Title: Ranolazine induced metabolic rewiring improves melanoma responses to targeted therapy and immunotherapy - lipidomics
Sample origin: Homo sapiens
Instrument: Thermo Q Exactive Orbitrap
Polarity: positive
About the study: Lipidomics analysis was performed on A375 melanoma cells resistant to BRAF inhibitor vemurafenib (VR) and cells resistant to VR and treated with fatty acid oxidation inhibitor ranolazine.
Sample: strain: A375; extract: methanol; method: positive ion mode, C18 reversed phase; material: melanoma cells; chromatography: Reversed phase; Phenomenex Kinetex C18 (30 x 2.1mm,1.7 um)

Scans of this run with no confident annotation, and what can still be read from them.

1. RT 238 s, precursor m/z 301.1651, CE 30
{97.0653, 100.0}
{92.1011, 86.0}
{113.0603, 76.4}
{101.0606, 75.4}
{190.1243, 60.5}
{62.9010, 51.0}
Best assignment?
Ion formula probably C15H25O6+. Another ion of the same compound would help confirm this.
Assigned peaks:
  113.0603: C6H9O2+
  101.0606: C5H9O2+
  97.0653: C6H9O+

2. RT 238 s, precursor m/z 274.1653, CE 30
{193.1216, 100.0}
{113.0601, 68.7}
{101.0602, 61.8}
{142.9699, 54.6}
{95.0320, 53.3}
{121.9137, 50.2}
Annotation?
Ion formula probably C13H24NO5+. This scan alone may not settle the call.

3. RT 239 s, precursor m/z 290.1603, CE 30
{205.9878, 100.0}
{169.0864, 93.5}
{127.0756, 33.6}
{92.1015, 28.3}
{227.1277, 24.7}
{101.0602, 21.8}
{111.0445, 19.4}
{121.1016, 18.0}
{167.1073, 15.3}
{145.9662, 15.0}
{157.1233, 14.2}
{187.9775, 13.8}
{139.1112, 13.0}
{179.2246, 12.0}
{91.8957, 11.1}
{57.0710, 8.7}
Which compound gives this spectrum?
Ion formula probably C13H24NO6+. This spectrum alone may not be enough to confirm it.

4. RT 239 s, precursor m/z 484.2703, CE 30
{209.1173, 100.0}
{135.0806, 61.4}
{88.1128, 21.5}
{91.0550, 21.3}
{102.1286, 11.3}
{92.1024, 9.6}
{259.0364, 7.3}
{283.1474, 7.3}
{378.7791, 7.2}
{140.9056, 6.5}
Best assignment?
Ion formula probably C28H38NO6+. Another ion of the same compound would help confirm this.
Assigned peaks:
  135.0806: C9H11O+
  102.1286: C6H16N+
  91.0550: C7H7+
  88.1128: C5H14N+

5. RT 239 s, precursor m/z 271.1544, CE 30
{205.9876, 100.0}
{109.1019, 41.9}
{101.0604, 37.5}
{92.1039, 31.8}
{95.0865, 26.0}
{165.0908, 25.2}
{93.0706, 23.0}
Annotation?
Ion formula probably C14H23O5+. Another ion of the same compound would help confirm this. The spectrum may be mixed.

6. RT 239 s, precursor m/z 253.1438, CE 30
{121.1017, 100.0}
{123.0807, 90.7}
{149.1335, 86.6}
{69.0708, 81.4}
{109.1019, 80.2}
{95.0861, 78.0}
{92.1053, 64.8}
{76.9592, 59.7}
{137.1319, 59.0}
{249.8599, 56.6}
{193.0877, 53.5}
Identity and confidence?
Ion formula probably C14H21O4+. The spectrum may be mixed.
Assigned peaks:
  193.0877: C11H13O3+
  149.1335: C11H17+
  123.0807: C8H11O+
  121.1017: C9H13+
  109.1019: C8H13+
  95.0861: C7H11+
  69.0708: C5H9+
Candidates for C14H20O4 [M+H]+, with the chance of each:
  COC1=C(C)C(=O)C(C(=O)C(C)C)C(=O)C1(C)C: 0.18
  Flavesone, CC(C)C(=O)C1C(=O)C(C)(C)C(=O)C(C)(C)C1=O: 0.03
  not listed: 0.79

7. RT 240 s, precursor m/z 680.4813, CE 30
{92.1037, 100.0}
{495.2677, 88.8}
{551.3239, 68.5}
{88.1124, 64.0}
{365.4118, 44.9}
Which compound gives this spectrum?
Composition C42H67NO4P+; not identified further. Another ion of the same compound would help confirm this.

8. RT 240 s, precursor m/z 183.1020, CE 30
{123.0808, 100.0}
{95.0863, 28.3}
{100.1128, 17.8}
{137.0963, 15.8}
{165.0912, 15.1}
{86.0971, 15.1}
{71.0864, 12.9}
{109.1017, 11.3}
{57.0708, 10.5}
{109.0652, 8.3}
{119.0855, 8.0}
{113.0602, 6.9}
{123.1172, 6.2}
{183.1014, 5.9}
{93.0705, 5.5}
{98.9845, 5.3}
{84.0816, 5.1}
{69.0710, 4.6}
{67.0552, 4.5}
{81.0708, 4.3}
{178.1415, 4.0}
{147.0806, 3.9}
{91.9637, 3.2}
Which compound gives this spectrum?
Precursor loses C2H4O2 to 123.0808. Small ions: 123.1172 C9H15+, 119.0855 C9H11+, 109.1017 C8H13+, 95.0863 C7H11+, 93.0705 C7H9+, 71.0864 C5H11+, 57.0708 C4H9+. The spectrum may be mixed.

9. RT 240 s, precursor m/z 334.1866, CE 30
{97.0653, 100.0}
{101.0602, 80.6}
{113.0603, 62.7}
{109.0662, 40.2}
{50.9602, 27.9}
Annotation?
Ion formula probably C15H28NO7+. This scan alone may not settle the call.
Assigned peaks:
  113.0603: C6H9O2+
  109.0662: C7H9O+
  101.0602: C5H9O2+
  97.0653: C6H9O+

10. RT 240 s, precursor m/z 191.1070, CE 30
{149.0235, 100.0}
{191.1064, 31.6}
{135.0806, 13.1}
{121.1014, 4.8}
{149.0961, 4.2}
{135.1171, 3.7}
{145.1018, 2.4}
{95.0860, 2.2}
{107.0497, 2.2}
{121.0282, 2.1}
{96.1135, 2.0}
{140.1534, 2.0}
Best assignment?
Composition C12H15O2+; not identified further. Another ion of the same compound would help confirm this. Much of the strong signal is not assigned to this ion. The spectrum may be mixed.

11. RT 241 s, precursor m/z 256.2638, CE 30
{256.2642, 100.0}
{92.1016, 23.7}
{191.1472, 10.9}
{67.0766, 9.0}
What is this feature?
Ion formula probably C16H34NO+.

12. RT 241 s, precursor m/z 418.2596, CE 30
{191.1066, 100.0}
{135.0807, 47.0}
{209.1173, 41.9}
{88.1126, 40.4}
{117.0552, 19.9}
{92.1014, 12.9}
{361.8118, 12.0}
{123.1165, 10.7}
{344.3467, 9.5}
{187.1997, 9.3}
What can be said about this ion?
Ion formula probably C24H36NO5+. This scan alone may not settle the call. The spectrum may be mixed.

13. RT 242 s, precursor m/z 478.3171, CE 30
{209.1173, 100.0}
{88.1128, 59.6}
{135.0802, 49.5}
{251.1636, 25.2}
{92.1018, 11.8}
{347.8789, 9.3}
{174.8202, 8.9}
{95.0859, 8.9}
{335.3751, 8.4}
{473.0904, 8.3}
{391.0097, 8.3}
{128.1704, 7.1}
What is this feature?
Ion formula probably C27H44NO6+. This spectrum alone may not be enough to confirm it. The spectrum may be mixed.

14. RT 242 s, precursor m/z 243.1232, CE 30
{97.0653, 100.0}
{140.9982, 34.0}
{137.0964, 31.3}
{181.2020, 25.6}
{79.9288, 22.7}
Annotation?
Precursor loses C6H10O4 to 97.0653. Small ions: 97.0653 C6H9O+.

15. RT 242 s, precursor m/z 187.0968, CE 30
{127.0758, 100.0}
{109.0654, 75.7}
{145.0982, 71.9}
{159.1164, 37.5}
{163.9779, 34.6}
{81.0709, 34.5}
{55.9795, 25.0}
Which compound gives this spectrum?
Ion formula probably C9H15O4+. The spectrum may be mixed.
Assigned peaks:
  127.0758: C7H11O2+
  109.0654: C7H9O+
  81.0709: C6H9+

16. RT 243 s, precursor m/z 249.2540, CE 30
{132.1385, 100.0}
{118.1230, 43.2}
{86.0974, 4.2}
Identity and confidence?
Small ions: 132.1385 C7H18NO+, 118.1230 C6H16NO+.
